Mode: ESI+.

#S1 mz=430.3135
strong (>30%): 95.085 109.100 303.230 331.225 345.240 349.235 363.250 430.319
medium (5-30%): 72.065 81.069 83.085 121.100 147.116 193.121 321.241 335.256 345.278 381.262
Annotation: Formula candidates: C23H44NO6+ (score 0.79, explains 95%). Under C23H44NO6+: main product ions: 381.262 C22H37O5+, 363.250 C22H35O4+, 349.235 C21H33O4+, 345.240 C22H33O3+, 335.256 C21H35O3+, 331.225 C21H31O3+, 321.241 C20H33O3+, 303.230 C20H31O2+, 193.121 C12H17O2+, 147.116 C11H15+, 121.100 C9H13+, 109.100 C8H13+, 95.085 C7H11+, 83.085 C6H11+, 81.069 C6H9+. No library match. It comes off at 619 s.

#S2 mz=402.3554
strong (>30%): 283.262 [C18H35O2+] 402.355 [C23H48NO4+ precursor]
medium (5-30%): 69.070 [C5H9+] 81.069 [C6H9+] 83.085 [C6H11+] 95.085 [C7H11+] 97.101 [C7H13+] 107.085 [C8H11+] 109.101 [C8H13+] 121.101 [C9H13+] 123.116 [C9H15+] 135.116 [C10H15+] 141.090 [C8H13O2+] 289.250 [C20H33O+] 307.261 [C20H35O2+ loss of C3H13NO2] 317.245 321.275 335.256
Annotation: Best ion formula, uncertain: C23H48NO4+. It comes off at 619 s.

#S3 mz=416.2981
strong (>30%): 95.085 [C7H11+] 109.101 [C8H13+] 119.085 [C9H11+] 137.095 [C9H13O+] 201.111 [C10H17O4+] 317.209 [C20H29O3+ loss of C2H13NO3] 331.224 [C21H31O3+ loss of CH11NO3] 331.262 349.236 [C21H33O4+ loss of CH9NO2]
medium (5-30%): 69.070 [C5H9+] 81.069 [C6H9+] 107.085 [C8H11+] 123.080 [C8H11O+] 289.215 [C19H29O2+] 307.225 [C19H31O3+] 335.220 [C20H31O4+ loss of C2H11NO2] 367.245 [C21H35O5+ loss of CH7NO] 385.256 [C21H37O6+ loss of CH5N]
Annotation: C22H42NO6+; most likely C22H38O6 as [M+NH4]+. No structure assigned. It comes off at 615 s.

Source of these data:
Listed for the study as a whole: environmental samples, Synechococcus
Instrument: Q Exactive Plus
Preparation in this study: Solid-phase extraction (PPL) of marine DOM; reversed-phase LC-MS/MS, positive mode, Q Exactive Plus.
Material: marine dissolved organic matter
Method: positive mode MS2, Q Exactive Plus
Dataset: DOM Inter-Laboratory-LCMS-2021-Lab030
